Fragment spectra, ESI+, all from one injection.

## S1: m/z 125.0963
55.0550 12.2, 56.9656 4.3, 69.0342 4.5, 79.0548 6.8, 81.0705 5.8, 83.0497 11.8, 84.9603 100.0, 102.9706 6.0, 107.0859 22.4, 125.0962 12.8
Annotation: Likely formula C8H12O ([M+H]+, ion C8H13O+). Much of the strong signal is not assigned to this ion. Elutes at 0.9 min.

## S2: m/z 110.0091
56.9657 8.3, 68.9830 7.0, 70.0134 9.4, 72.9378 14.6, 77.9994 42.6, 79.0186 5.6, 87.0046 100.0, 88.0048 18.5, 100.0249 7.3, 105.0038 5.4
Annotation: Likely magnesium adduct ion: MgC3H4NO2+. Confidence 0.94. Elutes at 1.3 min.

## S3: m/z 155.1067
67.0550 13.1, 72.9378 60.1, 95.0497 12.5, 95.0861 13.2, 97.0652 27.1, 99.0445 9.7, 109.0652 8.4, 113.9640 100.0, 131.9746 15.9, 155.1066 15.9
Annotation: Likely formula C9H14O2 ([M+H]+, ion C9H15O2+). Much of the strong signal is not assigned to this ion. Elutes at 1.3 min.

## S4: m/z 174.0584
56.0503 96.5 [C3H6N+], 61.0114 51.7 [C2H5S+], 72.0814 49.1 [C4H10N+], 88.0398 35.0 [C3H6NO2+], 97.0653 53.0 [C6H9O+], 104.0532 100.0 [C4H10NS+], 106.9922 43.0, 129.0911 85.4, 134.0450 37.5, 141.0910 49.7
Annotation: [M+H-H2O]+ of C7H13NO3S; a weak lead is N-acetyl-dl-methionine, CSCCC(NC(C)=O)C(=O)O or something close to it. Confidence 0.59. Elutes at 1.1 min.
Chance of each structure for C7H13NO3S [M+H-H2O]+: 0.46 N-acetyl-dl-methionine, CSCCC(NC(C)=O)C(=O)O | 0.54 not listed

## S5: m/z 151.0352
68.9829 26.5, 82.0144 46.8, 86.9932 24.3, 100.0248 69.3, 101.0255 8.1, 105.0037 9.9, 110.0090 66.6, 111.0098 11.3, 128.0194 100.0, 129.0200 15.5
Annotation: Likely magnesium adduct ion: MgC5H7N2O2+. Confidence 0.79. Elutes at 1.1 min.

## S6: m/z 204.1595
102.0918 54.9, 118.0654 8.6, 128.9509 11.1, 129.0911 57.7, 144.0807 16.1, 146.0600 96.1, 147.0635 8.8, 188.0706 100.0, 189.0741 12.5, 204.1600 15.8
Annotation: Best ion formula, uncertain: C10H22NO3+. Much of the strong signal is not assigned to this ion. Elutes at 1.1 min.

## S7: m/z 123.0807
67.0551 30.1 [C5H7+], 70.0133 47.3, 79.0185 48.4 [C5H3O+], 79.0550 19.1 [C6H7+], 80.0503 20.5, 81.0706 17.8 [C6H9+], 93.0704 16.8 [C7H9+], 95.0860 39.7 [C7H11+], 100.0250 32.8, 123.0806 100.0 [C8H11O+ precursor]
Annotation: Likely formula C8H10O ([M+H]+, ion C8H11O+). Confidence 0.84. Elutes at 1.3 min.

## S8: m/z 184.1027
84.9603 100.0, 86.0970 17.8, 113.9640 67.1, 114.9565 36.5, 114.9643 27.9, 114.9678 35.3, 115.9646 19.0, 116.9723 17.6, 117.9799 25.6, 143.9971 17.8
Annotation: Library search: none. Formula: undetermined. Elutes at 1.0 min.

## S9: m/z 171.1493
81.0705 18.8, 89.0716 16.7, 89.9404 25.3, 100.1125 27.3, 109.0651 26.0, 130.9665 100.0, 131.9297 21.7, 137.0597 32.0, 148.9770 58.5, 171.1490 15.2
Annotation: Best ion formula, uncertain: C9H19N2O+. Much of the strong signal is not assigned to this ion. Elutes at 1.4 min.

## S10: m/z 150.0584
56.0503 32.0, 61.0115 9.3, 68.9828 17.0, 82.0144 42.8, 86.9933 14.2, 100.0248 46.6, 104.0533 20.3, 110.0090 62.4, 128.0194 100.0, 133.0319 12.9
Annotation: Composition C5H12NO2S+; not identified further. May be an in-source fragment. Much of the strong signal is not assigned to this ion. Elutes at 1.1 min.

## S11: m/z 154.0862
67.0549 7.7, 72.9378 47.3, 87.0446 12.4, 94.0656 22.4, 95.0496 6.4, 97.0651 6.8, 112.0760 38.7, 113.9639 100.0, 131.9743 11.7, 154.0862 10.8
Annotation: Best ion formula, uncertain: C8H12NO2+. Much of the strong signal is not assigned to this ion. Elutes at 1.1 min.

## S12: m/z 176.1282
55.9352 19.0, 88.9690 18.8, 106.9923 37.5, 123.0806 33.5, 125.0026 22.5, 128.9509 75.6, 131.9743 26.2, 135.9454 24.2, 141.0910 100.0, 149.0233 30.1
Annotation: Composition C8H18NO3+; not identified further. A better scan would help confirm this. Much of the strong signal is not assigned to this ion. Elutes at 1.5 min.

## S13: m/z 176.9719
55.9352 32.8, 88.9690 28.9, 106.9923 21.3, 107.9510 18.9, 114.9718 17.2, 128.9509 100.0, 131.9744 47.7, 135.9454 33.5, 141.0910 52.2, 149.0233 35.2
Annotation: Likely iron adduct ion: FeC3H7NO4+. Confidence 0.94. Elutes at 1.5 min.

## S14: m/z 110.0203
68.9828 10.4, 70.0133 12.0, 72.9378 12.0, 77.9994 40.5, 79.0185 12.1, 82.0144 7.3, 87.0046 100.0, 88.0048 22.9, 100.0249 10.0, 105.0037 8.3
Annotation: Likely magnesium adduct ion: MgC2H4N3O+. Confidence 0.91. Elutes at 1.2 min.

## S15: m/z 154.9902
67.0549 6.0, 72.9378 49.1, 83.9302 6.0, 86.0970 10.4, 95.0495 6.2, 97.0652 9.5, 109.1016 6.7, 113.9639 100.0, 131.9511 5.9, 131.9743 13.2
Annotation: Likely iron adduct ion: FeC4H7N2O+. Confidence 0.94. Elutes at 1.0 min.

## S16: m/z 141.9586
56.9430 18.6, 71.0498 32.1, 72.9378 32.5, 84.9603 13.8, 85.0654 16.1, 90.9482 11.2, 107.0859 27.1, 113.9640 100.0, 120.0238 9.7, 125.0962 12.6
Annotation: Likely iron adduct ion: FeC3H4NO2+. Confidence 0.97. Elutes at 1.0 min.

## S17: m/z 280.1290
87.0559 28.5 [C3H7N2O+], 91.0548 10.9 [C7H7+], 120.0810 100.0 [C8H10N+], 121.0841 10.6, 166.0864 24.5 [C9H12NO2+], 175.0867 34.2 [C10H11N2O+], 177.1019 44.5 [C10H13N2O+], 200.0707 35.2 [C12H10NO2+], 221.0920 10.9 [C11H13N2O3+], 246.0760 24.9
Annotation: [M+H]+ of C13H17N3O4; a weak lead is asparaginyl-phenylalanine, NC(=O)CC(N)C(=O)NC(Cc1ccccc1)C(=O)O or something close to it. Class: Carboxylic acids and derivatives. Confidence 0.54. Elutes at 0.9 min.
Chance of each structure for C13H17N3O4 [M+H]+: 0.54 asparaginyl-phenylalanine, NC(=O)CC(N)C(=O)NC(Cc1ccccc1)C(=O)O | 0.03 Gly-Phe-Gly, NCC(=O)NC(Cc1ccccc1)C(=O)NCC(=O)O | 0.43 not listed

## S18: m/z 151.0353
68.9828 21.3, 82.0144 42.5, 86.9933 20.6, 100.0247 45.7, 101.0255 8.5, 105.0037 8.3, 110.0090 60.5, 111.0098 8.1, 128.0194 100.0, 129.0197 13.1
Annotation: Likely magnesium adduct ion: MgC5H7N2O2+. Confidence 0.79. Elutes at 1.4 min.

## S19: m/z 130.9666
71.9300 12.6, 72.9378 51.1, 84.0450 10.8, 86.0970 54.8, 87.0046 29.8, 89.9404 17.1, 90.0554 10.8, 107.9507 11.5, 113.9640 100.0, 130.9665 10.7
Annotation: Likely iron adduct ion: FeC2H5NO2+. Confidence 0.97. Elutes at 1.5 min.

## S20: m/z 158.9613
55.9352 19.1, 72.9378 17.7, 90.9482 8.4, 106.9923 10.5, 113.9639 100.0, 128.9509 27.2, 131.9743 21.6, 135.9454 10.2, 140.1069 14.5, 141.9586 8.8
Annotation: Likely inorganic or metal-containing ion. Confidence 0.80. Elutes at 1.1 min.

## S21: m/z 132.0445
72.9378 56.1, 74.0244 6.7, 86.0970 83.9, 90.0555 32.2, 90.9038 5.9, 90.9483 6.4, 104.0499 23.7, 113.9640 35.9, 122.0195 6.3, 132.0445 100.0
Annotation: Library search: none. Formula: undetermined. Precursor loses CO to 104.0499. Fragments with one fitting formula: 104.0499 C7H6N+. Elutes at 1.2 min.

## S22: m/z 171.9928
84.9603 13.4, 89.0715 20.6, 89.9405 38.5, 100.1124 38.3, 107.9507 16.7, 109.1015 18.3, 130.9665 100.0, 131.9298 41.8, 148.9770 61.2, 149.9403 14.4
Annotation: Likely inorganic or metal-containing ion. Confidence 0.80. Elutes at 1.1 min.

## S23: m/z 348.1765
60.0452 33.7 [C2H6NO+], 86.0970 23.2 [C5H12N+], 102.0553 12.9 [C4H8NO2+], 126.0551 68.3 [C6H8NO2+], 132.1020 17.5 [C6H14NO2+], 144.0655 15.8 [C6H10NO3+], 154.0499 48.2 [C7H8NO3+], 171.0764 39.5 [C7H11N2O3+], 189.0870 100.0 [C7H13N2O4+], 217.0819 57.0 [C8H13N2O5+]
Annotation: [M+H]+ of C14H25N3O7; a weak lead is Ser-Glu-Ile, CCC(C)C(NC(=O)C(CCC(=O)O)NC(=O)C(N)CO)C(=O)O or something close to it. Class: Carboxylic acids and derivatives. Confidence 0.52. Elutes at 0.9 min.
Chance of each structure for C14H25N3O7 [M+H]+: 0.24 Ser-Glu-Leu, CC(C)CC(NC(=O)C(CCC(=O)O)NC(=O)C(N)CO)C(=O)O | 0.07 Ser-Glu-Ile, CCC(C)C(NC(=O)C(CCC(=O)O)NC(=O)C(N)CO)C(=O)O | 0.69 not listed

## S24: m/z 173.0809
81.0705 65.8 [C6H9+], 100.1125 16.3, 109.0652 73.3 [C7H9O+], 109.1016 17.7, 127.0756 25.2 [C7H11O2+], 130.9665 22.8, 131.9299 32.5, 137.0598 100.0 [C8H9O2+], 149.9407 27.4, 155.0701 16.5 [C8H11O3+]
Annotation: Likely formula C8H12O4 ([M+H]+, ion C8H13O4+). Confidence 0.80. Elutes at 1.4 min.

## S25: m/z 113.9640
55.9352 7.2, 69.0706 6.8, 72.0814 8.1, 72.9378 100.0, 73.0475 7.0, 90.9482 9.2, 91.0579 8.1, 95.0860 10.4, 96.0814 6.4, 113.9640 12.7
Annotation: Likely iron adduct ion: FeC2H4NO+. Confidence 0.97. Elutes at 1.5 min.

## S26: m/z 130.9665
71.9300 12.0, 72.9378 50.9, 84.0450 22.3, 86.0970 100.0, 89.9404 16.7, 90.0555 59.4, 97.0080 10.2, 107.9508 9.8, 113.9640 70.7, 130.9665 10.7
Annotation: Likely iron adduct ion: FeC2H5NO2+. Confidence 0.97. Elutes at 1.1 min.

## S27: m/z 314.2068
70.0658 100.0 [C4H8N+], 87.0445 21.1 [C4H7O2+], 149.0600 12.7 [C9H9O2+], 169.1335 68.3 [C9H17N2O+], 170.1369 5.6, 193.8528 5.4, 197.1286 20.2 [C10H17N2O2+], 217.1544 6.4 [C10H21N2O3+], 302.8843 5.3, 314.2069 6.9 [C15H28N3O4+ precursor]
Annotation: Likely Pro-Val-Val, CC(C)C(NC(=O)C(NC(=O)C1CCCN1)C(C)C)C(=O)O or a close isomer (C15H27N3O4, [M+H]+). Class: Polypeptides. Confidence 0.74. Elutes at 1.3 min.
Chance of each structure for C15H27N3O4 [M+H]+: 0.74 Pro-Val-Val, CC(C)C(NC(=O)C(NC(=O)C1CCCN1)C(C)C)C(=O)O | 0.26 not listed

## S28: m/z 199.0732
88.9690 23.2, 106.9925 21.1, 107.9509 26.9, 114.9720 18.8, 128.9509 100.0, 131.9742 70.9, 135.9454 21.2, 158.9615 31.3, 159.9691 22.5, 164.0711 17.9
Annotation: Likely calcium adduct ion: CaC5H16N2O2Na+. Confidence 0.73. Elutes at 0.9 min.

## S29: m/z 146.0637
56.0503 77.0 [C3H6N+], 61.0114 34.4 [C2H5S+], 72.0815 23.7 [C4H10N+], 84.0449 100.0 [C4H6NO+], 100.1125 43.3, 122.0193 19.7, 123.9645 22.1, 128.0194 28.4, 130.0082 23.8, 130.0500 38.3
Annotation: Best ion formula, uncertain: C6H12NOS+. May be an in-source fragment. Confidence 0.84. Elutes at 1.2 min.

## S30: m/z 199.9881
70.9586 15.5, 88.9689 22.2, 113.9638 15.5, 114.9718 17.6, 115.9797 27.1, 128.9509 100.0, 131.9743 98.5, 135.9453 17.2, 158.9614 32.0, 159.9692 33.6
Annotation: Likely inorganic or metal-containing ion. Confidence 0.80. Elutes at 1.2 min.

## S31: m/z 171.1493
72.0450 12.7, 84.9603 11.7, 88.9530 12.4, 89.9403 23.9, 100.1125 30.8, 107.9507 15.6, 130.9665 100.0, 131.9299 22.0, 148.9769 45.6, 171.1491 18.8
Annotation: Likely formula C9H18N2O ([M+H]+, ion C9H19N2O+). Much of the strong signal is not assigned to this ion. Elutes at 1.1 min.

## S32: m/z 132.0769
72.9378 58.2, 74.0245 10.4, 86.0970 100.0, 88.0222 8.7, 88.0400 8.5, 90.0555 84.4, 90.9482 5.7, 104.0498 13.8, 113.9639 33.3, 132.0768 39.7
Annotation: Composition C4H10N3O2+; not identified further. Much of the strong signal is not assigned to this ion. Elutes at 1.2 min.

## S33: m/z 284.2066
74.9632 4.0, 89.0602 100.0 [C4H9O2+], 92.0625 4.0, 133.0860 68.5 [C6H13O3+], 138.8552 4.8, 177.1121 12.0, 216.0778 4.6, 237.7557 4.4, 239.1489 64.6 [C10H23O6+], 240.1521 16.8
Annotation: Tentatively 3,6,9,12,15-Pentaoxaheptadecan-1-ol, CCOCCOCCOCCOCCOCCO (C12H26O6, [M+NH4]+). Class: Organooxygen compounds. Confidence 0.54. Elutes at 1.0 min.
Chance of each structure for C12H26O6 [M+NH4]+: 0.54 3,6,9,12,15-Pentaoxaheptadecan-1-ol, CCOCCOCCOCCOCCOCCO | 0.46 not listed

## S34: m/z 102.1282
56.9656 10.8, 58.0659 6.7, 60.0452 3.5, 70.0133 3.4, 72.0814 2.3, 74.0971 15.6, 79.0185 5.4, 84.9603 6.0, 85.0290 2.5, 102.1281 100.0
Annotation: Tentatively Triethylamine, CCN(CC)CC (C6H15N, [M+H]+). Elutes at 1.1 min.

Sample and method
Sample origin: Homo sapiens
MS platform: Q Exactive
Study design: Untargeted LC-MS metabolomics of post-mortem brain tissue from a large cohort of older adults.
Sample: material: brain tissue
Project: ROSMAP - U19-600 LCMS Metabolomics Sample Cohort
Tags: brain
